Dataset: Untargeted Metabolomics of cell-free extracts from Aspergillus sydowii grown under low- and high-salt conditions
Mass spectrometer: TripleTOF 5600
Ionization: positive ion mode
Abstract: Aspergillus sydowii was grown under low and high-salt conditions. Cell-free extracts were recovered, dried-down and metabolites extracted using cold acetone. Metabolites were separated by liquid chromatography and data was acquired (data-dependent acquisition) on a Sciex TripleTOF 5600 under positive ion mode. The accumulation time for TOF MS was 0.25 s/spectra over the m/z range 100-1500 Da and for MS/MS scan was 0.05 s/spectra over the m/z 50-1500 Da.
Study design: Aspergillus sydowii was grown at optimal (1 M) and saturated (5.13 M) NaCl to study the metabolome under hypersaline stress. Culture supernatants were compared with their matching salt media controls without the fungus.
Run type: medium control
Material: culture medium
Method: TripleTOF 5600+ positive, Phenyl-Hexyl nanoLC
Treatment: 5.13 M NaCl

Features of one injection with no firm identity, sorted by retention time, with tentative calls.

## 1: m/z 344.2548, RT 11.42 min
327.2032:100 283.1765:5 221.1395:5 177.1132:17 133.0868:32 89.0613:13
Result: Ion formula probably C17H34N3O4+. The call may need more than this one scan. Some main peaks are unassigned, so the spectrum may be mixed.

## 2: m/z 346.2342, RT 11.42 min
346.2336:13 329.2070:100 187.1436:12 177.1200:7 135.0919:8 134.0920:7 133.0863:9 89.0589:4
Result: Ion formula probably C14H34NO8+. What was isolated is the M+2 isotope of that ion.

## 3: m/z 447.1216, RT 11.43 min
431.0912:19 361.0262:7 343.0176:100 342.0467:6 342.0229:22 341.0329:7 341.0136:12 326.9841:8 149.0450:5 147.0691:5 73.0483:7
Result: Likely metal adduct ion.

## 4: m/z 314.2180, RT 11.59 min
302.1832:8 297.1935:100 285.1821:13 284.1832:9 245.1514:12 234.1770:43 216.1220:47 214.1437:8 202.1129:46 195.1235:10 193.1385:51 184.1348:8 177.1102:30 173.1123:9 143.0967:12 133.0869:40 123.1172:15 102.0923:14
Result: Mass differences fit NH3 to 297.1935. Fragments with one fitting formula: 102.0923 C5H12NO+.

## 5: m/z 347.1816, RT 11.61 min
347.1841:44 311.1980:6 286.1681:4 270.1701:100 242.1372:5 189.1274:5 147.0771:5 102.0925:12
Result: Fragments with one fitting formula: 102.0925 C5H12NO+. Tentative formulas, best first: C15H27N2O7+ (63% of fragment height).

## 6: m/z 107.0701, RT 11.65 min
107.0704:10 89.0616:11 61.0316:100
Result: Ion C4H11O3+, likely [M+H]+ of C4H10O3; structure open. Some main peaks are unassigned, so the spectrum may be mixed.

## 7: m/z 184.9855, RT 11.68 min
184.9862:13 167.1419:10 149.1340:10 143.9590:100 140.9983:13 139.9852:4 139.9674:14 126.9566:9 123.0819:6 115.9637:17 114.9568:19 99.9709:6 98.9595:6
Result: Likely inorganic or metal-containing ion.

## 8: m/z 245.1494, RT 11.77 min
245.1494:100[C11H21N2O4+ precursor] 227.1411:75[C11H19N2O3+ (loss of H2O)] 227.0344:5 209.1306:10[C11H17N2O2+ (loss of 2 H2O)] 204.0074:9 202.1079:17[C9H16NO4+ (loss of C2H5N)] 186.9908:3 181.0955:27 170.0813:6[C8H12NO3+ (loss of C3H9NO)] 169.1015:4 158.9745:6 157.1226:6[C9H17O2+ (loss of C2H4N2O2)] 157.0338:13 145.0508:6[C6H9O4+ (loss of C5H12N2)] 131.9534:3 129.0066:4 126.0537:15 84.0832:4
Result: Ion C11H21N2O4+, likely [M+H]+ of C11H20N2O4; structure open.
Possible structures for C11H20N2O4 [M+H]+ (probability): NC1C2COC(O2)C(N2CCCC2CO)C1O (0.15); none of these (0.85)

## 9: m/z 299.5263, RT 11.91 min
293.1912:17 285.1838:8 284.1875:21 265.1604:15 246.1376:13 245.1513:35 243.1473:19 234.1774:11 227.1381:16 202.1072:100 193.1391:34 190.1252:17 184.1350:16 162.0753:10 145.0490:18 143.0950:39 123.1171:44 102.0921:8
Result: Unknown.

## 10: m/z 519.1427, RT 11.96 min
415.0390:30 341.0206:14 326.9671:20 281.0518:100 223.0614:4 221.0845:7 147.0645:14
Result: Likely siloxane background ion.

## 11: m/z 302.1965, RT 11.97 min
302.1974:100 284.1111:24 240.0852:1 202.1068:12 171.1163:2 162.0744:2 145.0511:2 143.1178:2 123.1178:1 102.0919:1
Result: Ion formula probably C15H28NO5+. The call may need more than this one scan.

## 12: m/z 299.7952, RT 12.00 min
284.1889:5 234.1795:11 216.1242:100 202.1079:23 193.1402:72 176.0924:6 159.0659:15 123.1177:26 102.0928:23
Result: Not annotated.

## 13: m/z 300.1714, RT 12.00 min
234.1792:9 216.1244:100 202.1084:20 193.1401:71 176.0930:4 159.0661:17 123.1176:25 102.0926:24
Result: Fragments with one fitting formula: 123.1176 C9H15+, 102.0926 C5H12NO+.

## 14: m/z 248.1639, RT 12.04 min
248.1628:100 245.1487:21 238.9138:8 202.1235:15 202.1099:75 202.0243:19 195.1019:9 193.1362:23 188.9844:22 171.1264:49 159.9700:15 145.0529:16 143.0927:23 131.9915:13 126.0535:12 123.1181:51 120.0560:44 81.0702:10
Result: Mass differences fit C2H6O to 202.1235. Fragments with one fitting formula: 123.1181 C9H15+, 81.0702 C6H9+.

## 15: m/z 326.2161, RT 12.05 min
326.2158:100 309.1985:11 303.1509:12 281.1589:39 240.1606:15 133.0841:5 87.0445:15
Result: Mass differences fit C2H7N to 281.1589. Fragments with one fitting formula: 87.0445 C4H7O2+. Tentative formulas, best first: C14H32NO7+ (52% of fragment height).

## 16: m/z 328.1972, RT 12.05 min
328.1933:17 311.1729:48[C13H27O8+ (loss of NH3)] 302.1936:5 283.1754:100[C12H27O7+ (loss of CH3NO)] 239.1534:5 205.1067:7 202.1085:8 177.1121:17[C8H17O4+ (loss of C5H13NO4)] 133.0858:17[C6H13O3+ (loss of C7H17NO5)] 89.0601:9[C4H9O2+] 73.0287:4[C3H5O2+]
Result: Tentatively O=COCCOCCOCCOCCOCCOCCO (C13H26O8, [M+NH4]+).
Possible structures for C13H26O8 [M+NH4]+ (probability): O=COCCOCCOCCOCCOCCOCCO (0.67); none of these (0.33)

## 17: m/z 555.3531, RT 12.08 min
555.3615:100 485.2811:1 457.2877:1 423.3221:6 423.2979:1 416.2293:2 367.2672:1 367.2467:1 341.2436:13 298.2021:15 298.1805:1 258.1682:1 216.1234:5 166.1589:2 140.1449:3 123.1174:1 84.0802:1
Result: Fragments with one fitting formula: 140.1449 C9H18N+, 123.1174 C9H15+.

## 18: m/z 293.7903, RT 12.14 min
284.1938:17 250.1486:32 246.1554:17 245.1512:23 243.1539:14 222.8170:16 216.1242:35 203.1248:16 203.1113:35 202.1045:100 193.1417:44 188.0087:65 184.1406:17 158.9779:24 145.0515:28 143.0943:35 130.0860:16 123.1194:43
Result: Unknown.

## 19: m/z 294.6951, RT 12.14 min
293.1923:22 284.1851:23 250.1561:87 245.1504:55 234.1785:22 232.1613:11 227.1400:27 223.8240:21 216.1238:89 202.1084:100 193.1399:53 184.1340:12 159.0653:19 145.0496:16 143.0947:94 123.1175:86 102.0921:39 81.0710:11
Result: Fragments with one fitting formula: 81.0710 C6H9+.

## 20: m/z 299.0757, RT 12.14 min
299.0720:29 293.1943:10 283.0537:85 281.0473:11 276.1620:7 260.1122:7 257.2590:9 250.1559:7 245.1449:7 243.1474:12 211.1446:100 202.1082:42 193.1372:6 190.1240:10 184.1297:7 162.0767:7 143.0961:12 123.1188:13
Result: No annotation.

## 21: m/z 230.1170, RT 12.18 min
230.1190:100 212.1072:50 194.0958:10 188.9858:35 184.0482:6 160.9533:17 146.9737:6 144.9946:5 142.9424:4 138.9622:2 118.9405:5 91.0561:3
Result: Ion formula probably C14H16NO2+. The call may need more than this one scan.

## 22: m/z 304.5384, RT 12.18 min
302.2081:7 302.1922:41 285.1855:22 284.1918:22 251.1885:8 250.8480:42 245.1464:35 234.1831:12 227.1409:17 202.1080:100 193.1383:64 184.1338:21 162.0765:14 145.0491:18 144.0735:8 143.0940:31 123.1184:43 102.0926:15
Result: Fragments with one fitting formula: 102.0926 C5H12NO+.

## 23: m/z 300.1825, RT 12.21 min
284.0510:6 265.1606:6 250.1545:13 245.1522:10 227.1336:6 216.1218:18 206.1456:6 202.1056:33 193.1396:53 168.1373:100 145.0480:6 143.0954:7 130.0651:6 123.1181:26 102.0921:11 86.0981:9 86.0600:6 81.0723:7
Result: Fragments with one fitting formula: 123.1181 C9H15+, 86.0600 C4H8NO+.

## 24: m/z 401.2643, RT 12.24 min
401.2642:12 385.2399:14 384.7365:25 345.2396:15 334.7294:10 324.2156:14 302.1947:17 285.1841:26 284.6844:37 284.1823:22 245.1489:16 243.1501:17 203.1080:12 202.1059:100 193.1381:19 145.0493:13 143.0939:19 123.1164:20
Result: Unknown.

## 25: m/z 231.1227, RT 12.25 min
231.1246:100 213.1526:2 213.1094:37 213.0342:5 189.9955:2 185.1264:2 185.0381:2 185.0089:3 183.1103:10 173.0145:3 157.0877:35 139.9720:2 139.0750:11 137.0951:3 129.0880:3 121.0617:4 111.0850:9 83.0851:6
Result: Ion formula probably C11H19O5+. Another ion of the same compound would help confirm this.
